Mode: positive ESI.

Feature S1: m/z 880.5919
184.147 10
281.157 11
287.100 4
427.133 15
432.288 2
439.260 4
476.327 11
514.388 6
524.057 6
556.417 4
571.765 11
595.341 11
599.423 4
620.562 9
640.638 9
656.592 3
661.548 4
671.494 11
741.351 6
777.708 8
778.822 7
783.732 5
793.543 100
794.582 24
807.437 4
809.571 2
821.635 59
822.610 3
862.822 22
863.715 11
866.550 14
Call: Tentative composition C45H87NO13P+. RT = 47.2 min

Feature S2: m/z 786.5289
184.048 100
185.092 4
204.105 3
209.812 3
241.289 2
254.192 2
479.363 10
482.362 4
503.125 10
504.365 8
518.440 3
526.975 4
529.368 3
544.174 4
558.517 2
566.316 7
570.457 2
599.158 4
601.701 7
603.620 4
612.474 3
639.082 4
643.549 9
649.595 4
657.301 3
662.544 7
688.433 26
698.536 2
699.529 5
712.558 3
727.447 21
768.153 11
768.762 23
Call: Tentative composition C42H77NO10P+. A better scan would help confirm this. RT = 47.3 min

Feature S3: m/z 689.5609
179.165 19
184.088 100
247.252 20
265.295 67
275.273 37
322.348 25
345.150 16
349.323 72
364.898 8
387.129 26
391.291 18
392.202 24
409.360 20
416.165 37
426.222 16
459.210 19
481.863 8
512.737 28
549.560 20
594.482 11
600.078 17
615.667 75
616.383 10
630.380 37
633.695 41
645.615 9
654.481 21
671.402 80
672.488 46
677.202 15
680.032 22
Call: Tentative composition C38H78N2O6P+. RT = 47.3 min

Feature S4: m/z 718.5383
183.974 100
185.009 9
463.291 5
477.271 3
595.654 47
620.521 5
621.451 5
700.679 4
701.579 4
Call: Tentative composition C39H77NO8P+. A better scan would help confirm this. Much of the strong signal is not assigned to this ion. RT = 47.5 min

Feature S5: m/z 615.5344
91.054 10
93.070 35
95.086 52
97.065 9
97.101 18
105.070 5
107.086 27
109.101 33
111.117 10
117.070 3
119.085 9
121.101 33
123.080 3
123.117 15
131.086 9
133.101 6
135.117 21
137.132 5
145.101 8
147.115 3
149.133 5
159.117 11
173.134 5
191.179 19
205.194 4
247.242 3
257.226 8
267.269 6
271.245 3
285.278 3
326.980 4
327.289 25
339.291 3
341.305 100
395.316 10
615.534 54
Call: Tentative composition C40H71O4+. Likely class: Glycerolipids. RT = 47.6 min.
Peak formulas, by exact mass: m/z 615.534 precursor; m/z 395.316 C24H43O4+; m/z 341.305 C21H41O3+; m/z 327.289 C20H39O3+; m/z 267.269 C18H35O+; m/z 257.226 C19H29+; m/z 191.179 C14H23+; m/z 173.134 C13H17+; m/z 159.117 C12H15+; m/z 149.133 C11H17+; m/z 145.101 C11H13+; m/z 137.132 C10H17+; m/z 135.117 C10H15+; m/z 133.101 C10H13+; m/z 131.086 C10H11+; m/z 123.117 C9H15+; m/z 121.101 C9H13+; m/z 119.085 C9H11+; m/z 111.117 C8H15+; m/z 109.101 C8H13+; m/z 107.086 C8H11+; m/z 105.070 C8H9+; m/z 97.101 C7H13+; m/z 97.065 C6H9O+; m/z 95.086 C7H11+; m/z 93.070 C7H9+; m/z 91.054 C7H7+

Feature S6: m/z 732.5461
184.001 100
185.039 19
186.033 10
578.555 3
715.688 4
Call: Tentative formulas, best first: C40H80NO6P2+ (score 0.63, explains 81%). RT = 47.7 min

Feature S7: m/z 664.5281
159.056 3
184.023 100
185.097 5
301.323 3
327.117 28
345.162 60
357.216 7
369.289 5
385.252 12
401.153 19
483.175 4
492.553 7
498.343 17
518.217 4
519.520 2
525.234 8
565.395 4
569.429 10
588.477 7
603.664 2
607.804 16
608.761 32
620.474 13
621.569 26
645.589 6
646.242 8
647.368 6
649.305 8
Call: Tentative composition C36H75NO7P+. RT = 47.8 min

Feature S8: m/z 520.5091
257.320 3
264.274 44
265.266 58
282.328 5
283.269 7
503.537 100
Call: Tentative composition C34H66NO2+. Much of the strong signal is not assigned to this ion. RT = 48.0 min

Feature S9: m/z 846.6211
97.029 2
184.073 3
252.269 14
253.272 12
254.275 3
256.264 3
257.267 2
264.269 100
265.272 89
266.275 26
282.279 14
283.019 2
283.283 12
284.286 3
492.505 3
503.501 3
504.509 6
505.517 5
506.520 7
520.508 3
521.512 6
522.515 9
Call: Tentative composition C46H86NO12+. What was isolated is the M+2 isotope of that ion. RT = 48.0 min

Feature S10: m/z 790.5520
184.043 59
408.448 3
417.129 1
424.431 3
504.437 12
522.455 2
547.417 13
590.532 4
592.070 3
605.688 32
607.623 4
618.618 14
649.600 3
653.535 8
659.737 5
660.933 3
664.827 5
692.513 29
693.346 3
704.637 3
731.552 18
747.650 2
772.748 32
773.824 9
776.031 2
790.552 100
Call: Tentative composition C42H79NO10P+. What was isolated is the M+2 isotope of that ion. RT = 48.1 min

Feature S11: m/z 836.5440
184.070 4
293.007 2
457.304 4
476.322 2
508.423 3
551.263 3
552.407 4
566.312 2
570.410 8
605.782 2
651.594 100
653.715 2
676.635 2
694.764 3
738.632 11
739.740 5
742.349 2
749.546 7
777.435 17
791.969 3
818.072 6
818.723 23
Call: Tentative composition C46H79NO10P+. RT = 48.1 min

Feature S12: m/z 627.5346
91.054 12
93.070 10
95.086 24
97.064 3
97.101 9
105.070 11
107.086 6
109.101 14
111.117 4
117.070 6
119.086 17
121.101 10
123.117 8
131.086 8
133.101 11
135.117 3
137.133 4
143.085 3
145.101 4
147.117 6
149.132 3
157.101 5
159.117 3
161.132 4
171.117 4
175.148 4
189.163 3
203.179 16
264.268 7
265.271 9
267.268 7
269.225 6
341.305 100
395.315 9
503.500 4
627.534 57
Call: Tentative composition C41H71O4+. RT = 48.6 min.
Peak formulas, by exact mass: m/z 627.534 precursor; m/z 395.315 C24H43O4+; m/z 341.305 C21H41O3+; m/z 269.225 C20H29+; m/z 267.268 C18H35O+; m/z 203.179 C15H23+; m/z 171.117 C13H15+; m/z 161.132 C12H17+; m/z 157.101 C12H13+; m/z 147.117 C11H15+; m/z 145.101 C11H13+; m/z 137.133 C10H17+; m/z 133.101 C10H13+; m/z 131.086 C10H11+; m/z 123.117 C9H15+; m/z 121.101 C9H13+; m/z 119.086 C9H11+; m/z 117.070 C9H9+; m/z 109.101 C8H13+; m/z 107.086 C8H11+; m/z 105.070 C8H9+; m/z 97.101 C7H13+; m/z 95.086 C7H11+; m/z 93.070 C7H9+; m/z 91.054 C7H7+

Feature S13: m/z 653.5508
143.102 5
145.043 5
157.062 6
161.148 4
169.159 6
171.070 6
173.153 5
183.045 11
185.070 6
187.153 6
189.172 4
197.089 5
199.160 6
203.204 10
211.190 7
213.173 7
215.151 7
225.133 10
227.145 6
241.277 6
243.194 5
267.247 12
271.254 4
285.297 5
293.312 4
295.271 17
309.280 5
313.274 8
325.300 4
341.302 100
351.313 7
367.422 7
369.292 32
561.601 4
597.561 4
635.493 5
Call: Ion formula C43H73O4+; adduct and structure open. A better scan would help confirm this. RT = 48.7 min

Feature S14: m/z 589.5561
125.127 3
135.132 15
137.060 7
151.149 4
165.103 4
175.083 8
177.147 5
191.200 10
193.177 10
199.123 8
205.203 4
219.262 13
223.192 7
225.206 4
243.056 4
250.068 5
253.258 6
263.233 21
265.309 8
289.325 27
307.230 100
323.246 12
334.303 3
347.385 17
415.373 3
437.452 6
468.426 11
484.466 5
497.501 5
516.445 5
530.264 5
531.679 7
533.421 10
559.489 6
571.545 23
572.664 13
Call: Tentative composition C39H73O3+. RT = 48.9 min

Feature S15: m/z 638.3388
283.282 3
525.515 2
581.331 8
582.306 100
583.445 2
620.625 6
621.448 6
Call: Tentative composition C33H54NO7P2+. Another ion of the same compound would help confirm this. RT = 49.2 min

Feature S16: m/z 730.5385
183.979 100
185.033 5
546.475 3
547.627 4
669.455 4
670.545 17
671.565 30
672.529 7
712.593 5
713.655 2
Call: A weak lead: PC 32:2, C40H77NO8P, [M]+. A better scan would help confirm this. RT = 49.5 min

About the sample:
Organism: Homo sapiens
Mass spectrometer: LTQ Orbitrap Velos
Sample: method: lipidomics LC-MS/MS, positive mode, C18 column, LTQ Orbitrap Velos; strain: Calu-3; material: cultured lung cells, lipid extract; treatment: mock infection; extract: MPLEx chloroform/methanol, organic phase (lipids); time: 12 h
Dataset: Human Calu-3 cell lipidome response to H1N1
